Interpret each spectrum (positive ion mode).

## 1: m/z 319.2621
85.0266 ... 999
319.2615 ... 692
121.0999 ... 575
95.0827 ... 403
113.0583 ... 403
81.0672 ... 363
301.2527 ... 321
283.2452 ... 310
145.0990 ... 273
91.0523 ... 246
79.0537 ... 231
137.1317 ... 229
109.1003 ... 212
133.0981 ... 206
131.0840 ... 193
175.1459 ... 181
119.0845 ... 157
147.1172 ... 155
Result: The ion is C21H35O2+. This scan alone may not settle the call. Eluted at 426 s.

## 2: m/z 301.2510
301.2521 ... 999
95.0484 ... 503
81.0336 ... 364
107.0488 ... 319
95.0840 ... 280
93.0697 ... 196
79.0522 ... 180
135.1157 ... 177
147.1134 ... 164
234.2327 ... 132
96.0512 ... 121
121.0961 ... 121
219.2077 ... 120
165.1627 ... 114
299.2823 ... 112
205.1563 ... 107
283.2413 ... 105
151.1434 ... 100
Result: Low-mass fragments fit 165.1627 C12H21+, 135.1157 C10H15+, 107.0488 C7H7O+, 95.0484 C6H7O+, 93.0697 C7H9+. No confident formula. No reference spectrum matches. Eluted at 427 s.

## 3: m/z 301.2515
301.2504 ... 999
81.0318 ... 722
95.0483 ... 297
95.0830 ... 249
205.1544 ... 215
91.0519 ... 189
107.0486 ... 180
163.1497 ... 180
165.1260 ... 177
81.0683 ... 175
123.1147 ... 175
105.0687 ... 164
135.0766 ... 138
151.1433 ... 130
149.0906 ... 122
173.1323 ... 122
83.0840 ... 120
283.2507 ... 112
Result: Best ion formula, uncertain: C21H33O+. Eluted at 428 s.

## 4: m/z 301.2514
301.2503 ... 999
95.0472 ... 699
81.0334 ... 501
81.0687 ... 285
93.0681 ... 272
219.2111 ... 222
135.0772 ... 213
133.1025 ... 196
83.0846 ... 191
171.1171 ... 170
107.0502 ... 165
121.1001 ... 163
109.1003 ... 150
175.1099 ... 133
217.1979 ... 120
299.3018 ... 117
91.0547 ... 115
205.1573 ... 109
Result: Best ion formula, uncertain: C21H33O+. Eluted at 429 s.

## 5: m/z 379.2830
301.2504 ... 999 C21H33O+ (C2H6O3 lost)
113.0586 ... 759 C6H9O2+
319.2608 ... 465 C21H35O2+ (C2H4O2 lost)
81.0320 ... 449 C5H5O+
379.2834 ... 432
95.0481 ... 382 C6H7O+
302.2512 ... 299
320.2655 ... 282
135.1163 ... 247 C10H15+
163.1470 ... 240 C12H19+
87.0428 ... 218 C4H7O2+
107.0479 ... 214 C7H7O+
123.0808 ... 209
147.1163 ... 197 C11H15+
118.0873 ... 187
137.1318 ... 183 C10H17+
183.1395 ... 183
185.1288 ... 173
Result: C23H39O4+; most likely C23H38O4 as [M+H]+. No structure assigned. Eluted at 429 s.
Ranked candidates for C23H38O4 [M+H]+: Persenone A, CCCCCC=CCC=CCCCCCC=CC(=O)CC(O)COC(C)=O 51%; not listed 49%

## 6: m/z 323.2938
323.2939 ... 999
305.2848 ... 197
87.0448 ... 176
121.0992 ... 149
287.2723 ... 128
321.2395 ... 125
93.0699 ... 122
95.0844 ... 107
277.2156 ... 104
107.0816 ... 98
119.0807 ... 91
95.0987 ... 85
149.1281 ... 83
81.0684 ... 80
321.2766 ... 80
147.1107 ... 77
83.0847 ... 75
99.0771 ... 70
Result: Mass differences fit 2 H2O to 287.2723. Low-mass fragments fit 119.0807 C4H11N2O2+, 95.0844 C7H11+, 83.0847 C6H11+. No confident formula. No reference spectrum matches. Eluted at 431 s.

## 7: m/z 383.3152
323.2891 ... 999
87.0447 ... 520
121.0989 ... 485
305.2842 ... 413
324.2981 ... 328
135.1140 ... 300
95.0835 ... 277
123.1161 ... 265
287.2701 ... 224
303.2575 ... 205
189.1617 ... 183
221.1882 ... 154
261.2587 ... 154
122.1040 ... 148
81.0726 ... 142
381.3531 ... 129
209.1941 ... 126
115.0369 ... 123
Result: Best ion formula, uncertain: C23H43O4+. Another ion of the same compound would help confirm this. Some main peaks are unassigned, so the spectrum may be mixed. Eluted at 432 s.

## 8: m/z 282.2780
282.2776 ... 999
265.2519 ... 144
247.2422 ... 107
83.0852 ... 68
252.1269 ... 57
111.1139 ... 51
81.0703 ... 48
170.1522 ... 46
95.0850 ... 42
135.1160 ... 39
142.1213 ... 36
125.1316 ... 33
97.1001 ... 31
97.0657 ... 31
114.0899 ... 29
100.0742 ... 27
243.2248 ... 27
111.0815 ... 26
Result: The ion is C18H36NO+. Eluted at 432 s.

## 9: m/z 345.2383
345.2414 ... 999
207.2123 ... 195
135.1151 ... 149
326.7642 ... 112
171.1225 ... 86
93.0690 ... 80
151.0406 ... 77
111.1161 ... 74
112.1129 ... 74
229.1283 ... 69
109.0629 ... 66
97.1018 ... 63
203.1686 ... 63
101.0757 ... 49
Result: Low-mass fragments fit 171.1225 C7H15N4O+, 135.1151 C10H15+, 111.1161 C8H15+, 93.0690 C7H9+. No confident formula. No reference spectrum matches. Eluted at 433 s.

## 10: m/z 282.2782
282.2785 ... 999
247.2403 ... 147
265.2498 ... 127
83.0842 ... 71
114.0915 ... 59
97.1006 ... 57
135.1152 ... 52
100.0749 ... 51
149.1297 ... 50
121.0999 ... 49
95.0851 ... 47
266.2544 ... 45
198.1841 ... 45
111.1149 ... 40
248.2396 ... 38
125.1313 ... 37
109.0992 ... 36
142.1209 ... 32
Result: Mass differences fit NH3 to 265.2498, H2O + NH3 to 247.2403. Formula candidates: C18H36NO+ 0.71. If right, neutral C18H35NO, [M+H]+. If C18H36NO+: peaks explained: 265.2498 C18H33O+, 247.2403 C18H31+, 198.1841 C12H24NO+, 142.1209 C8H16NO+, 135.1152 C10H15+, 125.1313 C9H17+, 121.0999 C9H13+, 111.1149 C8H15+, 100.0749 C5H10NO+, 97.1006 C7H13+, 95.0851 C7H11+, 83.0842 C6H11+. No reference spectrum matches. Eluted at 433 s.

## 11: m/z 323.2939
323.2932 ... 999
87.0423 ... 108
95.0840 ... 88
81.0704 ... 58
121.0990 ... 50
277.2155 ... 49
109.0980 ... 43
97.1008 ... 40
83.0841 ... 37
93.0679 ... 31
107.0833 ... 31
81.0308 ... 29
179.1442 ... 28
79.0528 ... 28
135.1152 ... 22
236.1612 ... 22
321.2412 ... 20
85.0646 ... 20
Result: Best ion formula, uncertain: C21H39O2+. Eluted at 433 s.

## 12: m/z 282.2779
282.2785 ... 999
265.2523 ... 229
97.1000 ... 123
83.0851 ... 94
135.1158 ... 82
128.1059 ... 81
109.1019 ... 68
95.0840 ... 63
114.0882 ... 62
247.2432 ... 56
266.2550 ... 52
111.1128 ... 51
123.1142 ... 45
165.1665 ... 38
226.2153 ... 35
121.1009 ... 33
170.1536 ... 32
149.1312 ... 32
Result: Mass differences fit C4H8 to 226.2153. Low-mass fragments fit 128.1059 C7H14NO+, 97.1000 C7H13+, 83.0851 C6H11+. No confident formula. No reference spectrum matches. Eluted at 434 s.

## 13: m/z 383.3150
121.0990 ... 999
305.2815 ... 876 C21H37O+ (C2H6O3 lost)
81.0682 ... 694 C6H9+
95.0836 ... 635
109.0995 ... 598 C8H13+
287.2711 ... 533 C21H35+ (C2H8O4 lost)
133.1005 ... 418 C10H13+
323.2954 ... 316
245.2272 ... 290
161.1324 ... 278
149.1294 ... 272
79.0539 ... 257 C6H7+
205.1911 ... 257
123.1165 ... 255 C9H15+
365.3096 ... 251
107.0844 ... 249 C8H11+
119.0834 ... 226
137.1297 ... 222
Result: The ion is C23H43O4+. Another ion of the same compound would help confirm this. Eluted at 436 s.

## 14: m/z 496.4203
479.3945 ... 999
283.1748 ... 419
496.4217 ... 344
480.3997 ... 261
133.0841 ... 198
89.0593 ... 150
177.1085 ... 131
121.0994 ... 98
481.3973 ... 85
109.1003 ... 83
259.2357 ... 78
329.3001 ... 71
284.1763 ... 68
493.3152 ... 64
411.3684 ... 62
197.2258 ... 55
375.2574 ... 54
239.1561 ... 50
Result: Best ion formula, uncertain: C26H58NO7+. This scan alone may not settle the call. Eluted at 437 s.

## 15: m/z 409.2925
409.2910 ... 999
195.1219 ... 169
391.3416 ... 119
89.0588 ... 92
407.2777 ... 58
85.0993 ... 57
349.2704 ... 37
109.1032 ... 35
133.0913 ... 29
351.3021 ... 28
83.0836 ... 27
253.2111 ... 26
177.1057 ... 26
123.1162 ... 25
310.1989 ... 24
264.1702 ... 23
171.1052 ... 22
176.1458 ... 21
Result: Best ion formula, uncertain: C24H41O5+. Eluted at 438 s.

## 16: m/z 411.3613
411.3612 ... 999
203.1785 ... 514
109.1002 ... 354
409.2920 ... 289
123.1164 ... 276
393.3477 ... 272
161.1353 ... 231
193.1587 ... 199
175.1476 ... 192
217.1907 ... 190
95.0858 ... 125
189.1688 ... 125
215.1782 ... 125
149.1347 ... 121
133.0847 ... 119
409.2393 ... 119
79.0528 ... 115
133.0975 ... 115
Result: Best ion formula, uncertain: C29H47O+. Eluted at 442 s.

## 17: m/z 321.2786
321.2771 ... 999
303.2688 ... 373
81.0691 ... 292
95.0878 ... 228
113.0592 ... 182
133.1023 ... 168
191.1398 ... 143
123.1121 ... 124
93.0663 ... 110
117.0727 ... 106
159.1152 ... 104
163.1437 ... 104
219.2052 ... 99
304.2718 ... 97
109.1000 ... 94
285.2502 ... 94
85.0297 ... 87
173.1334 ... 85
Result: Low-mass fragments fit 113.0592 C6H9O2+, 109.1000 C8H13+, 81.0691 C6H9+. No confident formula. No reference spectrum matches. Eluted at 442 s.

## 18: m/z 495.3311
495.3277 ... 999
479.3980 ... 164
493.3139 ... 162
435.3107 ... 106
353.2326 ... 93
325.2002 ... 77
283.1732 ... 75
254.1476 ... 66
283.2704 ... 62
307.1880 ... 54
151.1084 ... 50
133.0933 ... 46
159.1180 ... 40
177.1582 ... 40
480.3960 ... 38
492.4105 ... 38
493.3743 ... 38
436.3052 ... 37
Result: No confident formula. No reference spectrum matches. Eluted at 443 s.

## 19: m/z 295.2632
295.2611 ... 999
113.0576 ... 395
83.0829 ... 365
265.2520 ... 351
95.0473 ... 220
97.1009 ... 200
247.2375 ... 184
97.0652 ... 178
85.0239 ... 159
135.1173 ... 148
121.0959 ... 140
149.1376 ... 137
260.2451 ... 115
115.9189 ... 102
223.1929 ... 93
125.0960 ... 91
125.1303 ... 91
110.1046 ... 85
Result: The ion is C19H35O2+. This scan alone may not settle the call. Eluted at 443 s.

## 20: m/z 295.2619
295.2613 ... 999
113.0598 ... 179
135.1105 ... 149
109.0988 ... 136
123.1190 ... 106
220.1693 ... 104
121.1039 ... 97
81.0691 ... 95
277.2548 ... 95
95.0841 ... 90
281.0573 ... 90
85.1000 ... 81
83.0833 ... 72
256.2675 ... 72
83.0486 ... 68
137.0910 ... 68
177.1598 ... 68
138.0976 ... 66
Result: The ion is C19H35O2+. Eluted at 445 s.

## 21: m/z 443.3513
149.0952 ... 999 C10H13O+
443.3515 ... 155 C29H47O3+ (precursor)
150.0979 ... 125
427.3533 ... 66
425.3383 ... 51 C29H45O2+ (H2O lost)
441.3155 ... 44
321.2770 ... 37
163.1475 ... 35
441.3710 ... 33
261.2581 ... 31
Result: Best ion formula, uncertain: C29H47O3+. Eluted at 446 s.
Ranked candidates: 13'-carboxy-alpha-tocopherol, Cc1c(C)c2c(c(C)c1O)CCC(C)(CCCC(C)CCCC(C)CCCC(C)C(=O)O)O2 as [M+H-H2O]+ 8%; CCC(C)=CCCC(C)=CCCC(C)=CCC(C)(O)CCc1c(C)c(O)c(C)c(C)c1O as [M+H]+ 3%; not listed 89%

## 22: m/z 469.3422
188.0695 ... 999 C11H10NO2+
205.0963 ... 747 C11H13N2O2+
469.3429 ... 329 C29H45N2O3+ (precursor)
159.0922 ... 293
146.0592 ... 184 C9H8NO+
467.3039 ... 108
423.3361 ... 97
160.0921 ... 75
143.1012 ... 71
351.2082 ... 66
206.1007 ... 58
189.0688 ... 47 C15H9+
187.0841 ... 43 C11H11N2O+
451.3344 ... 42
467.8017 ... 37
207.1025 ... 37
452.3241 ... 37
144.0798 ... 36
Result: A weak lead: FA 18:1 amide of tryptophan, C29H44N2O3, [M+H]+. This scan alone may not settle the call. Eluted at 446 s.

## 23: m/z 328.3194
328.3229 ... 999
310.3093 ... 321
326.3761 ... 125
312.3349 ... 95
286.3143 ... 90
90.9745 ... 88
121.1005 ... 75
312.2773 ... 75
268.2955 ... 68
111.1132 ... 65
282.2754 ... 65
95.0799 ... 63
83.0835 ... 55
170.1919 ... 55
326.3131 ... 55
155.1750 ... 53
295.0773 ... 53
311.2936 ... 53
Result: Mass differences fit C2H6O to 282.2754. Low-mass fragments fit 121.1005 C9H13+. No confident formula. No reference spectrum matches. Eluted at 446 s.

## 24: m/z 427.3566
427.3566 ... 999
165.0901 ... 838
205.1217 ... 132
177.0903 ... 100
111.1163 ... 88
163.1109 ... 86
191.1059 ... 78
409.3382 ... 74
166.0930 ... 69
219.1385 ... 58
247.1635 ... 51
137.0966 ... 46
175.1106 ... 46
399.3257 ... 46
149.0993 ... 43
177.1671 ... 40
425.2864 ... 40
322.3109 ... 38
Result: Low-mass fragments fit 165.0901 C10H13O2+, 163.1109 C11H15O+, 111.1163 C8H15+. Formula candidates: C29H47O2+ 0.31. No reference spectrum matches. Eluted at 447 s.

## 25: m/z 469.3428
205.0953 ... 999 C11H13N2O2+
188.0696 ... 780 C11H10NO2+
159.0910 ... 382 C10H11N2+
469.3393 ... 280 C29H45N2O3+ (precursor)
146.0579 ... 223 C9H8NO+
467.3048 ... 208
206.0987 ... 205
189.0701 ... 145
170.0602 ... 138
423.3506 ... 115
449.3848 ... 82
130.0652 ... 80
144.0790 ... 74 C10H10N+
403.2749 ... 68
427.3421 ... 59
467.8019 ... 58
118.0679 ... 57
205.1595 ... 52
Result: A weak lead: FA 18:1 amide of tryptophan, C29H44N2O3, [M+H]+. Eluted at 447 s.

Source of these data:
Organism: Homo sapiens
MS platform: maXis impact HD
Run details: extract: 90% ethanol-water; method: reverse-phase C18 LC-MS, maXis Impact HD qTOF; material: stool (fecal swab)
Study: American Gut Phase 1 - Metabolomics
